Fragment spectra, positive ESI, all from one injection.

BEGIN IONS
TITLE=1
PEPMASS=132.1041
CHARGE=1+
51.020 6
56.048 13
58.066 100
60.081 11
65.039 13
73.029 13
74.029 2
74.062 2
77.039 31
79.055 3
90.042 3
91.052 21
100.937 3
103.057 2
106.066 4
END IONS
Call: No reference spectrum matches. Formula: undetermined. Fragments with one fitting formula: 58.066 C3H8N+. RT = 3.2 min

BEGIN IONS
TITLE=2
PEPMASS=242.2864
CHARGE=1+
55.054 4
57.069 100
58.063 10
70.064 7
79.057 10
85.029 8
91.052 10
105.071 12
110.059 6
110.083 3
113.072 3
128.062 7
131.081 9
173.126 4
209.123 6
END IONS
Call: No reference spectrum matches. Formula: undetermined. RT = 3.2 min

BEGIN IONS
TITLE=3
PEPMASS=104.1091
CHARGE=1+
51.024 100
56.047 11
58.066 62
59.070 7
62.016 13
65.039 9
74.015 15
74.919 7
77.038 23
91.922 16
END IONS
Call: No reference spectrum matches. Formula: undetermined. Losses from the precursor: C2H6O to 58.066. Fragments with one fitting formula: 58.066 C3H8N+. RT = 3.3 min

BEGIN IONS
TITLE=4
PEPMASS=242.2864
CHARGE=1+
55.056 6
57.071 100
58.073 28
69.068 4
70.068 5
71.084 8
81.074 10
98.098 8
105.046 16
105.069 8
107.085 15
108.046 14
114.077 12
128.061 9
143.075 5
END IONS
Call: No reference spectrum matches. Formula: undetermined. Fragments with one fitting formula: 57.071 C4H9+. RT = 3.3 min

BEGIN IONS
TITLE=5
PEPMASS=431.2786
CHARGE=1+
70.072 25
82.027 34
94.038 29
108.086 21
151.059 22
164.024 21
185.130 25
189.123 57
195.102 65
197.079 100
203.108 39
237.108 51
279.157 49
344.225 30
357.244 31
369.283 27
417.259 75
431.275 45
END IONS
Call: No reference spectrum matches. Formula: undetermined. RT = 3.3 min

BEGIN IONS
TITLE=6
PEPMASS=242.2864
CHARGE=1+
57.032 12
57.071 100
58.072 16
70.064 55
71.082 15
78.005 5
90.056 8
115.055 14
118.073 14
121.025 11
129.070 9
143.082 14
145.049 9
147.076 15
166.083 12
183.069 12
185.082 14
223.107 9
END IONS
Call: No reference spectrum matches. Formula: undetermined. Fragments with one fitting formula: 57.071 C4H9+. RT = 3.3 min

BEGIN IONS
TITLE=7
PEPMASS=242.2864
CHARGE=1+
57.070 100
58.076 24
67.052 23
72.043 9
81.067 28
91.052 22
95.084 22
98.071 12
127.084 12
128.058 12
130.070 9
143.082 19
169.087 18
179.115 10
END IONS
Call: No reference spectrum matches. Formula: undetermined. RT = 3.3 min

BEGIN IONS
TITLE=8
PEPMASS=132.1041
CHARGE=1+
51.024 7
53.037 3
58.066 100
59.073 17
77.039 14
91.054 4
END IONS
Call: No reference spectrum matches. Formula: undetermined. Fragments with one fitting formula: 58.066 C3H8N+. RT = 3.3 min

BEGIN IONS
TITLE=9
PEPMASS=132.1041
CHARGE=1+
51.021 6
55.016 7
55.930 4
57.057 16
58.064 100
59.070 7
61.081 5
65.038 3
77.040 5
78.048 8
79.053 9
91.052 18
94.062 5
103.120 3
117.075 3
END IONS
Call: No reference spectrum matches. Formula: undetermined. RT = 3.4 min

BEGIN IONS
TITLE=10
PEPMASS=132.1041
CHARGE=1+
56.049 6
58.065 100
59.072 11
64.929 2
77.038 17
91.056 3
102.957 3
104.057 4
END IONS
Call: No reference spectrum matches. Formula: undetermined. RT = 3.4 min

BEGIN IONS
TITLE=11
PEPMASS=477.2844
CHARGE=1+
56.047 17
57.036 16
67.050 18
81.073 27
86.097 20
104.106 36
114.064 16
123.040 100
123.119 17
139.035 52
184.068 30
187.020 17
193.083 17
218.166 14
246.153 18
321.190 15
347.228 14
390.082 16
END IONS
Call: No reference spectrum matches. Formula: undetermined. Fragments with one fitting formula: 104.106 C5H14NO+, 86.097 C5H12N+. Often a marker: 104.106 (choline), 86.097 (leucine or isoleucine immonium); isomers are possible. RT = 3.4 min

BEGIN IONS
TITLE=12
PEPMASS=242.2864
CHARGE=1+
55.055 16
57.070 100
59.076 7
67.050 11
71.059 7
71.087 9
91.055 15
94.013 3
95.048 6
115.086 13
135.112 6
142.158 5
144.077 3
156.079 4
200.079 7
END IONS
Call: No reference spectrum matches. Formula: undetermined. Fragments with one fitting formula: 57.070 C4H9+. RT = 3.4 min

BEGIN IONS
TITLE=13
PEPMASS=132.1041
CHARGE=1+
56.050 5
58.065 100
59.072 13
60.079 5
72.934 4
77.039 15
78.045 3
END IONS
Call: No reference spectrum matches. Formula: undetermined. Fragments with one fitting formula: 58.065 C3H8N+, 56.050 C3H6N+. RT = 3.4 min

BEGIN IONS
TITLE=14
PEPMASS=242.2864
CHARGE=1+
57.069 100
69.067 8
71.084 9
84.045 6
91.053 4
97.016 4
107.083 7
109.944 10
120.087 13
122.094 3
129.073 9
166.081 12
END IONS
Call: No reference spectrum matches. Formula: undetermined. RT = 3.4 min

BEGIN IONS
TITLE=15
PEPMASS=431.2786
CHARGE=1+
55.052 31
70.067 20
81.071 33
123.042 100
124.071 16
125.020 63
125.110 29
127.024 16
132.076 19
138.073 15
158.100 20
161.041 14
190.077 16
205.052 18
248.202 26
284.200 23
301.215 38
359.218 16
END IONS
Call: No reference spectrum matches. Formula: undetermined. Fragments with one fitting formula: 81.071 C6H9+. RT = 3.4 min

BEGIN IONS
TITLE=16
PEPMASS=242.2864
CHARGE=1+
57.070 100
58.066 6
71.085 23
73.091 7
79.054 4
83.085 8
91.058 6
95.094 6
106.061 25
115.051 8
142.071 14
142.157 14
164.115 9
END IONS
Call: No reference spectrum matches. Formula: undetermined. Fragments with one fitting formula: 58.066 C3H8N+. RT = 3.5 min

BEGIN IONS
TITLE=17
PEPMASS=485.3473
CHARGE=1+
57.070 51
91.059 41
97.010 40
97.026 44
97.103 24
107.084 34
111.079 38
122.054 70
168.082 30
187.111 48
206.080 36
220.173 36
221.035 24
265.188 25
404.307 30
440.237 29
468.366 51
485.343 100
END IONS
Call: Best ion formula, uncertain: C27H49O7+. Another ion of the same compound would help confirm this. Some main peaks are unassigned, so the spectrum may be mixed. RT = 3.5 min

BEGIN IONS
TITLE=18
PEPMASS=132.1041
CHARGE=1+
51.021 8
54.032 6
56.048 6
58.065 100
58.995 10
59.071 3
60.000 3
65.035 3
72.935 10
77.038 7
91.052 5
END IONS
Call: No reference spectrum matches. Formula: undetermined. RT = 3.5 min

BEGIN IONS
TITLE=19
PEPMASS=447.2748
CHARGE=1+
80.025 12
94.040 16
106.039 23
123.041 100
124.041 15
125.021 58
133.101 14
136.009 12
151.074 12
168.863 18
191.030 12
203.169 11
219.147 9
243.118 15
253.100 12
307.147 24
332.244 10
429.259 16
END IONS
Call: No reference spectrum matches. Formula: undetermined. Fragments with one fitting formula: 133.101 C10H13+. RT = 3.5 min

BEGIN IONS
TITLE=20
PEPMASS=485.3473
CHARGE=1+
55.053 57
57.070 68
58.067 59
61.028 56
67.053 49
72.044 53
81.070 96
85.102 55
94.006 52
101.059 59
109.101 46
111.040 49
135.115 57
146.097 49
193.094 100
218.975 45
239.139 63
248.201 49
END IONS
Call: Best ion formula, uncertain: C27H49O7+. Another ion of the same compound would help confirm this. Some main peaks are unassigned, so the spectrum may be mixed. RT = 3.5 min

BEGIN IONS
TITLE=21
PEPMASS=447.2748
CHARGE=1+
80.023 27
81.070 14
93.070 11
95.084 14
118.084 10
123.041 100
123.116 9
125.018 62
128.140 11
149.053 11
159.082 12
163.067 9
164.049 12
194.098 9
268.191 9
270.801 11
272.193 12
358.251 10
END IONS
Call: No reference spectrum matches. Formula: undetermined. Fragments with one fitting formula: 93.070 C7H9+, 81.070 C6H9+. RT = 3.5 min

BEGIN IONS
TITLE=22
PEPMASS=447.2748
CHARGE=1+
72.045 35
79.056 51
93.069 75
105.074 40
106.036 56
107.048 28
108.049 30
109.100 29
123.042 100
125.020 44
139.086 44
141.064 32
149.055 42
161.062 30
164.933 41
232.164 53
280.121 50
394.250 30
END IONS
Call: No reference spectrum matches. Formula: undetermined. Fragments with one fitting formula: 79.056 C6H7+, 72.045 C3H6NO+. RT = 3.5 min

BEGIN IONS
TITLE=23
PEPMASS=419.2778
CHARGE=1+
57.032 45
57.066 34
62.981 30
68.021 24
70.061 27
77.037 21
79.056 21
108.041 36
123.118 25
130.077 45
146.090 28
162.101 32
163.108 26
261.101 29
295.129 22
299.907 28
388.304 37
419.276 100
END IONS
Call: Best ion formula, uncertain: C25H39O5+. Some main peaks are unassigned, so the spectrum may be mixed. RT = 3.5 min

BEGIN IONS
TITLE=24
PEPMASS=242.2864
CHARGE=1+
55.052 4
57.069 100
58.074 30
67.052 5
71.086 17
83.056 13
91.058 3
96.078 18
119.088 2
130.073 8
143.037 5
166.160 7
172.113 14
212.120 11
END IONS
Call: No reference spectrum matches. Formula: undetermined. Fragments with one fitting formula: 71.086 C5H11+. RT = 3.5 min

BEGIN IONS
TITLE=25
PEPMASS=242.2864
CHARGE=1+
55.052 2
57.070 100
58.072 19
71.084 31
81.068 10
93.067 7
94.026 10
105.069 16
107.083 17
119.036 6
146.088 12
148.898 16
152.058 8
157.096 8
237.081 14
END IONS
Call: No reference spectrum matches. Formula: undetermined. Fragments with one fitting formula: 57.070 C4H9+. RT = 3.5 min

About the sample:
Source given for the study: Marine sponges, algae and tunicates
Study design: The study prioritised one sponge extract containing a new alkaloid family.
Extract: n-BuOH partition of EtOH extract
Material: marine sponge n-BuOH extract
Method: UPLC-QTOF MS/MS, Agilent 6545
Project: Marine Specimens Lab
MassIVE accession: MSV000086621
